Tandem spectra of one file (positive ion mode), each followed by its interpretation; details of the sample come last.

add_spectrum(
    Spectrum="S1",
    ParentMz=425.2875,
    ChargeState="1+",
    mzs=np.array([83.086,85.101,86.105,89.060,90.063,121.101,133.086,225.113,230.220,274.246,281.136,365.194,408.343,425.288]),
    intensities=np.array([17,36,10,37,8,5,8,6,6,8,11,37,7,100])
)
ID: Tentatively Span 40, CCCCCCCCCCCCCCCC(=O)OCC(O)C1OCC(O)C1O or a related isomer (C22H42O6, [M+Na]+). Class: Fatty Acyls. Confidence 0.62. RT = 10.9 min.
Possible structures for C22H42O6 [M+Na]+ (probability): Span 40, CCCCCCCCCCCCCCCC(=O)OCC(O)C1OCC(O)C1O: 0.62 | not listed: 0.38
Peaks: 83.086 C6H11+ | 85.101 C6H13+ | 121.101 C9H13+ | 225.113 C12H17O4+ | 281.136 C13H22NaO5+ | 425.288 precursor

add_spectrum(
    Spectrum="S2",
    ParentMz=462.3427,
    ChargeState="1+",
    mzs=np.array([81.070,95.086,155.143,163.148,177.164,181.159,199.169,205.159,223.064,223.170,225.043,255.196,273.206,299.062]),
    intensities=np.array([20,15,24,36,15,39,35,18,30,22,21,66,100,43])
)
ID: C24H48NO7+; most likely C24H44O7 as [M+NH4]+. No structure assigned. Confidence 0.86. RT = 11.0 min.
Peaks: 81.070 C6H9+ | 95.086 C7H11+ | 155.143 C10H19O+ | 163.148 C12H19+ | 177.164 C13H21+ | 181.159 C12H21O+ | 199.169 C12H23O2+ | 205.159 C14H21O+ | 223.170 C14H23O2+ | 255.196 C15H27O3+ | 273.206 C15H29O4+

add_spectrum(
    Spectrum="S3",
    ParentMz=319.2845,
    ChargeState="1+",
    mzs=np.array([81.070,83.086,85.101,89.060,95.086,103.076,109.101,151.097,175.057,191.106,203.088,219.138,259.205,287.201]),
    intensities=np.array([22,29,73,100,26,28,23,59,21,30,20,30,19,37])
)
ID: Tentatively Triethylene Glycol Monododecyl Ether, CCCCCCCCCCCCOCCOCCOCCO or a related isomer (C18H38O4, [M+H]+). Confidence 0.53. RT = 11.0 min.
Peaks: 81.070 C6H9+ | 83.086 C6H11+ | 85.101 C6H13+ | 95.086 C7H11+ | 103.076 C5H11O2+ | 109.101 C8H13+ | 151.097 C6H15O4+

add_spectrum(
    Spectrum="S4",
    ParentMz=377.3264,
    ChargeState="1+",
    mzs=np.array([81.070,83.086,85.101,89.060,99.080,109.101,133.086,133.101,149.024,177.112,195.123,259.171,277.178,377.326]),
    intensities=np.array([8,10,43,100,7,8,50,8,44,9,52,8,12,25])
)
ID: Tentatively 2-[2-[2-(2-tridecoxyethoxy)ethoxy]ethoxy]ethanol, CCCCCCCCCCCCCOCCOCCOCCOCCO or a related isomer (C21H44O5, [M+H]+). Class: Organooxygen compounds. Confidence 0.59. RT = 11.0 min.
Possible structures for C21H44O5 [M+H]+ (probability): 2-[2-[2-(2-tridecoxyethoxy)ethoxy]ethoxy]ethanol, CCCCCCCCCCCCCOCCOCCOCCOCCO: 0.59 | not listed: 0.41
Peaks: 81.070 C6H9+ | 83.086 C6H11+ | 85.101 C6H13+ | 99.080 C6H11O+ | 109.101 C8H13+ | 133.101 C10H13+ | 195.123 C8H19O5+ | 377.326 precursor

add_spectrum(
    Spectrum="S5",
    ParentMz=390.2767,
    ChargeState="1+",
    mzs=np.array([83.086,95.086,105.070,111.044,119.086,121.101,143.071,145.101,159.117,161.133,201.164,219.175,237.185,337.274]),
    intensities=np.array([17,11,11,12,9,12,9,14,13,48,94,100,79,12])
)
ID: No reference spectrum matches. Tentative formulas, best first: C20H41NO4P+, score 0.30; C22H36N3O3+, score 0.11. Small ions: 161.133 C12H17+, 159.117 C12H15+, 145.101 C11H13+, 143.071 C7H11O3+, 121.101 C9H13+, 119.086 C9H11+, 111.044 C6H7O2+, 105.070 C8H9+, 95.086 C7H11+, 83.086 C6H11+. RT = 11.0 min

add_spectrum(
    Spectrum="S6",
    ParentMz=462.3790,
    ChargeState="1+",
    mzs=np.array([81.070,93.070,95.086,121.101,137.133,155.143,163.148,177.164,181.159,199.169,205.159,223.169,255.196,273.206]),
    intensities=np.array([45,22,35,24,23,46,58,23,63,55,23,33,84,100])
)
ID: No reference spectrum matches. Tentative formulas, best first: C25H52NO6+, score 0.79. If right, neutral C25H48O6, [M+NH4]+. Under C25H52NO6+: peaks explained: 273.206 C15H29O4+, 223.169 C14H23O2+, 205.159 C14H21O+, 199.169 C12H23O2+, 181.159 C12H21O+, 177.164 C13H21+, 163.148 C12H19+, 155.143 C10H19O+, 137.133 C10H17+, 121.101 C9H13+, 95.086 C7H11+, 93.070 C7H9+, 81.070 C6H9+. RT = 11.0 min

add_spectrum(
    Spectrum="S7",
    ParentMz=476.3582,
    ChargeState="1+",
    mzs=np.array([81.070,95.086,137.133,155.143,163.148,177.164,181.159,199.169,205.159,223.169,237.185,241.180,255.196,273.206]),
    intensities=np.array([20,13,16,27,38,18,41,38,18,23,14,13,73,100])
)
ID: C25H50NO7+; most likely C25H46O7 as [M+NH4]+. No structure assigned. Confidence 0.80. RT = 11.1 min.
Peaks: 81.070 C6H9+ | 95.086 C7H11+ | 137.133 C10H17+ | 155.143 C10H19O+ | 163.148 C12H19+ | 177.164 C13H21+ | 181.159 C12H21O+ | 199.169 C12H23O2+ | 205.159 C14H21O+ | 223.169 C14H23O2+ | 237.185 C15H25O2+ | 241.180 C14H25O3+ | 255.196 C15H27O3+ | 273.206 C15H29O4+

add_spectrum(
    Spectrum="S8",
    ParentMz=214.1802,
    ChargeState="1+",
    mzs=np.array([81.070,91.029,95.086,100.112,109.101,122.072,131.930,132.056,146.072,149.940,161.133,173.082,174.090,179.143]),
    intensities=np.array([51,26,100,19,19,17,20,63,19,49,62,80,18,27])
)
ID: Tentative composition C12H24NO2+. Confidence 0.88. RT = 11.1 min.
Peaks: 81.070 C6H9+ | 95.086 C7H11+ | 100.112 C6H14N+ | 109.101 C8H13+ | 161.133 C12H17+ | 179.143 C12H19O+

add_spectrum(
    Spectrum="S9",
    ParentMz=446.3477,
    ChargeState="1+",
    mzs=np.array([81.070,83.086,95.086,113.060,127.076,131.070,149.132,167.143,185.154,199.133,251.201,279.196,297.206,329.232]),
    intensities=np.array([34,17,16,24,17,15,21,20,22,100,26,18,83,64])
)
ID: C24H48NO6+; most likely C24H44O6 as [M+NH4]+. No structure assigned. This scan alone may not settle the call. Confidence 0.76. RT = 11.2 min.
Peaks: 81.070 C6H9+ | 83.086 C6H11+ | 95.086 C7H11+ | 113.060 C6H9O2+ | 127.076 C7H11O2+ | 131.070 C6H11O3+ | 149.132 C11H17+ | 167.143 C11H19O+ | 185.154 C11H21O2+ | 199.133 C11H19O3+ | 329.232 C18H33O5+

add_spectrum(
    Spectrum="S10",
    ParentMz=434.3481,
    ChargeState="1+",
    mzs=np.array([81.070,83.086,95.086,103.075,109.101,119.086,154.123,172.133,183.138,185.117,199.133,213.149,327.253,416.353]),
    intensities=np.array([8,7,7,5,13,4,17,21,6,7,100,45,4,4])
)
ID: Tentative composition C23H48NO6+. This scan alone may not settle the call. Confidence 0.76. RT = 11.2 min.
Peaks: 81.070 C6H9+ | 83.086 C6H11+ | 95.086 C7H11+ | 103.075 C5H11O2+ | 109.101 C8H13+ | 119.086 C9H11+ | 154.123 C9H16NO+ | 172.133 C9H18NO2+ | 183.138 C11H19O2+ | 185.117 C10H17O3+ | 199.133 C11H19O3+ | 213.149 C12H21O3+

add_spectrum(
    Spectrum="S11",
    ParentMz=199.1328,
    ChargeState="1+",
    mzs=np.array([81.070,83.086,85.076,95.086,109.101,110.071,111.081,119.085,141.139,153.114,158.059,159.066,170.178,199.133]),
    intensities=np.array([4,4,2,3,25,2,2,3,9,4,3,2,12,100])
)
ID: Tentative composition C11H19O3+. Confidence 0.59. RT = 11.3 min.
Peaks: 81.070 C6H9+ | 83.086 C6H11+ | 95.086 C7H11+ | 109.101 C8H13+ | 111.081 C7H11O+ | 119.085 C9H11+ | 199.133 precursor

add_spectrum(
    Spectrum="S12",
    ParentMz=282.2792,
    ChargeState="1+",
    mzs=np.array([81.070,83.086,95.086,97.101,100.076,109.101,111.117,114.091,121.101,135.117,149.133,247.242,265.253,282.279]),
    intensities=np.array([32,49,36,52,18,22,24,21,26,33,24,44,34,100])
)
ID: A weak lead: FA 18:1 amide, C18H35NO, [M+H]+. Confidence 0.64. RT = 11.3 min.
Peaks: 81.070 C6H9+ | 83.086 C6H11+ | 95.086 C7H11+ | 97.101 C7H13+ | 100.076 C5H10NO+ | 109.101 C8H13+ | 111.117 C8H15+ | 114.091 C6H12NO+ | 121.101 C9H13+ | 135.117 C10H15+ | 149.133 C11H17+ | 247.242 C18H31+ | 265.253 C18H33O+ | 282.279 precursor

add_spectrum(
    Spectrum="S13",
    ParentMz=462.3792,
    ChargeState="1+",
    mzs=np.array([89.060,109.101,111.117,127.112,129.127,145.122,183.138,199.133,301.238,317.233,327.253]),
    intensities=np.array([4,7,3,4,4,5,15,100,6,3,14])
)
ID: Tentative composition C25H52NO6+. Confidence 0.59. RT = 11.6 min.
Peaks: 109.101 C8H13+ | 145.122 C8H17O2+ | 183.138 C11H19O2+ | 199.133 C11H19O3+ | 301.238 C17H33O4+

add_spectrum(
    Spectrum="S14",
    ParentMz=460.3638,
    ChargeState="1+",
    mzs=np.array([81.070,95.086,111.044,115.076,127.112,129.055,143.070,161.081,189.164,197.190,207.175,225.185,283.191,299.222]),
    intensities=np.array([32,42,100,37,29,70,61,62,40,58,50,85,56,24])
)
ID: C25H50NO6+; most likely C25H46O6 as [M+NH4]+. No structure assigned. Confidence 0.85. RT = 11.6 min.
Peaks: 81.070 C6H9+ | 95.086 C7H11+ | 111.044 C6H7O2+ | 115.076 C6H11O2+ | 127.112 C8H15O+ | 129.055 C6H9O3+ | 143.070 C7H11O3+ | 161.081 C7H13O4+ | 189.164 C14H21+ | 197.190 C13H25O+ | 207.175 C14H23O+ | 225.185 C14H25O2+ | 299.222 C17H31O4+

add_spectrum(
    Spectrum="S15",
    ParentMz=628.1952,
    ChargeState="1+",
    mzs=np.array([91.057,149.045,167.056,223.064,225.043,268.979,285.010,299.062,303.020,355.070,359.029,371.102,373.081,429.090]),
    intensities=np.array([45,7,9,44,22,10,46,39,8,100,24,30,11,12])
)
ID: Likely siloxane background ion. Confidence 0.95. RT = 11.6 min

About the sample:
Source given for the study: environmental samples
Mass spectrometer: Q Exactive
Sample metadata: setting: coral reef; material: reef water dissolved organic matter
Data set: Moorea2021 Diel PearlJam Recharge
